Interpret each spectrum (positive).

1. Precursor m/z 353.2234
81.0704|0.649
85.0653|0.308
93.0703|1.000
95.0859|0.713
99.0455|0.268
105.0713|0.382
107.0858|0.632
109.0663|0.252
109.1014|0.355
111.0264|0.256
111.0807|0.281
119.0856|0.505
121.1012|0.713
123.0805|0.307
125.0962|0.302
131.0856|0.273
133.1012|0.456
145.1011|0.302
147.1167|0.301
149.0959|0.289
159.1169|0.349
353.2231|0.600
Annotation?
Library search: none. No formula scored well. Small ions: 159.1169 C12H15+, 147.1167 C11H15+, 145.1011 C11H13+, 131.0856 C10H11+, 119.0856 C9H11+, 111.0807 C7H11O+, 109.1014 C8H13+, 107.0858 C8H11+, 95.0859 C7H11+, 93.0703 C7H9+, 85.0653 C5H9O+, 81.0704 C6H9+. Elutes at 258 s.

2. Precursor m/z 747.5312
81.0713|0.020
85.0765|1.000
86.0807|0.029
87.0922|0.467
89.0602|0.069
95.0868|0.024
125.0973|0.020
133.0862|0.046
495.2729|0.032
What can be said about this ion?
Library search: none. Candidate ion formulas, none certain: C46H71N2O6+, score 0.11. Small ions: 89.0602 C4H9O2+, 87.0922 C4H11N2+, 85.0765 C4H9N2+. Elutes at 365 s.

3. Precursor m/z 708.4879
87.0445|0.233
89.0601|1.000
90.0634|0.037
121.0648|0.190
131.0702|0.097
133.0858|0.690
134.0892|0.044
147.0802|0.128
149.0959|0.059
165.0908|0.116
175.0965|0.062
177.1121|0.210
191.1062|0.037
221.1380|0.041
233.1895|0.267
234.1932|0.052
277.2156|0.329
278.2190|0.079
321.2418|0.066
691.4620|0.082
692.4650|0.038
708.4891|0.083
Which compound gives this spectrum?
[M+NH4]+ of C36H66O12; best candidate, uncertain: Octoxynol-11, CC(C)(C)CC(C)(C)c1ccc(OCCOCCOCCOCCOCCOCCOCCOCCOCCOCCOCCO)cc1. Elutes at 315 s.
Peak assignments: m/z 87.0445 C4H7O2+; m/z 89.0601 C4H9O2+; m/z 121.0648 C8H9O+; m/z 131.0702 C6H11O3+; m/z 147.0802 C10H11O+; m/z 165.0908 C10H13O2+; m/z 175.0965 C8H15O4+; m/z 177.1121 C8H17O4+; m/z 221.1380 C10H21O5+; m/z 233.1895 C16H25O+; m/z 277.2156 C18H29O2+; m/z 321.2418 C20H33O3+; m/z 691.4620 C36H67O12+ (NH3 lost); m/z 708.4891 C36H70NO12+ precursor
Structure candidates for C36H66O12 [M+NH4]+, most likely first: Octoxynol-11, CC(C)(C)CC(C)(C)c1ccc(OCCOCCOCCOCCOCCOCCOCCOCCOCCOCCOCCO)cc1, p=0.63; CCCCCCCCc1ccc(OCCOCCOCCOCCOCCOCCOCCOCCOCCOCCOCCO)cc1, p=0.03; none of these, p=0.34

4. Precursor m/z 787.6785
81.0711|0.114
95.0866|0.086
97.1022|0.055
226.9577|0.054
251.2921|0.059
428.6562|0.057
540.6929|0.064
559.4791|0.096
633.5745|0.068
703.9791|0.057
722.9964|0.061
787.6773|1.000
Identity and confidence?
Tentative composition C48H92NaO6+. Elutes at 448 s.

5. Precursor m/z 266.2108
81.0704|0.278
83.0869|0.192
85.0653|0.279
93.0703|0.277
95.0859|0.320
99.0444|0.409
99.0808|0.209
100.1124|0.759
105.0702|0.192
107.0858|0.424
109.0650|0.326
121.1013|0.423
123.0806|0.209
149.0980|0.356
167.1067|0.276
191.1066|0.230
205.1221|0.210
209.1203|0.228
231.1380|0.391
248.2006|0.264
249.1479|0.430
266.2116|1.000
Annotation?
Tentative composition C16H28NO2+. Elutes at 250 s.
Peak assignments: m/z 81.0704 C6H9+; m/z 85.0653 C5H9O+; m/z 93.0703 C7H9+; m/z 95.0859 C7H11+; m/z 99.0444 C5H7O2+; m/z 99.0808 C6H11O+; m/z 100.1124 C6H14N+; m/z 105.0702 C8H9+; m/z 107.0858 C8H11+; m/z 109.0650 C7H9O+; m/z 167.1067 C10H15O2+ (C6H13N lost); m/z 248.2006 C16H26NO+ (H2O lost); m/z 266.2116 C16H28NO2+ precursor

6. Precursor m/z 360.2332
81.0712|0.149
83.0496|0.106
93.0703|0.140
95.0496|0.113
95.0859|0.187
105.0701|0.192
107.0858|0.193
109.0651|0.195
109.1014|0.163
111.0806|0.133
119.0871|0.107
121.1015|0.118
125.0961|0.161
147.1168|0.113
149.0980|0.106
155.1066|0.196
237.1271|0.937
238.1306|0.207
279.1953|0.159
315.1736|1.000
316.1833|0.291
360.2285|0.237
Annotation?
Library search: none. No formula scored well. Small ions: 155.1066 C9H15O2+, 147.1168 C11H15+, 111.0806 C7H11O+, 109.1014 C8H13+, 109.0651 C7H9O+, 107.0858 C8H11+, 105.0701 C8H9+, 95.0859 C7H11+, 95.0496 C6H7O+, 93.0703 C7H9+, 83.0496 C5H7O+. Elutes at 270 s.

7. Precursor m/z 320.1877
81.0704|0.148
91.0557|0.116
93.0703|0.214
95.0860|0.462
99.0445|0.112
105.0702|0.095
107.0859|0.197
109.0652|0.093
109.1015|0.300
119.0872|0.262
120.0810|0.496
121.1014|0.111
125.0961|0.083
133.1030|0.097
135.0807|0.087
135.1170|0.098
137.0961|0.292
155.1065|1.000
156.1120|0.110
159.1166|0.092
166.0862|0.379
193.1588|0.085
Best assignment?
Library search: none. Candidate ion formulas, none certain: C15H30NO4S+, score 0.08. Small ions: 159.1166 C12H15+, 155.1065 C9H15O2+, 137.0961 C9H13O+, 135.1170 C10H15+, 120.0810 C8H10N+, 109.1015 C8H13+, 109.0652 C7H9O+, 107.0859 C8H11+, 105.0702 C8H9+, 99.0445 C5H7O2+, 95.0860 C7H11+, 93.0703 C7H9+. Elutes at 260 s.

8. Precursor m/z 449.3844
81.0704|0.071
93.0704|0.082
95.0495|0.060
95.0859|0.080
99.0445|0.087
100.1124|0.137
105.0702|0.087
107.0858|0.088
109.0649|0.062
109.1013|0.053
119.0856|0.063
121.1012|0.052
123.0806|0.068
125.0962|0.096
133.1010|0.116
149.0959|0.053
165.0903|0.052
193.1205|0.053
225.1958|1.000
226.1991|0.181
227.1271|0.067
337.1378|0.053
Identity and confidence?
Tentative composition C26H49N4O2+. Elutes at 255 s.
Peak assignments: m/z 81.0704 C6H9+; m/z 93.0704 C7H9+; m/z 95.0495 C6H7O+; m/z 95.0859 C7H11+; m/z 99.0445 C5H7O2+; m/z 100.1124 C6H14N+; m/z 105.0702 C8H9+; m/z 107.0858 C8H11+; m/z 109.0649 C7H9O+; m/z 109.1013 C8H13+; m/z 119.0856 C9H11+; m/z 165.0903 C10H13O2+; m/z 225.1958 C13H25N2O+

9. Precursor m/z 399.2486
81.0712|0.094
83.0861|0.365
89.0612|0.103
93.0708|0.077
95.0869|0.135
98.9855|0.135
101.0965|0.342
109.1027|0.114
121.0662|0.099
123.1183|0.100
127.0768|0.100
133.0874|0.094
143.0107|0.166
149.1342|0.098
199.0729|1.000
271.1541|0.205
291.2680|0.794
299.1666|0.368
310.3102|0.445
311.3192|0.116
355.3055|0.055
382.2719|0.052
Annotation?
Tentative composition C18H40O7P+. A better scan would help confirm this. Elutes at 361 s.

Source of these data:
Listed for the study as a whole: Homo sapiens, environmental samples
Instrument: Orbitrap (Q-Exactive)
Study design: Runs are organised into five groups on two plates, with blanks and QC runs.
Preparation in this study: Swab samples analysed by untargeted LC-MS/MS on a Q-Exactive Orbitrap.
Material: swab
Repository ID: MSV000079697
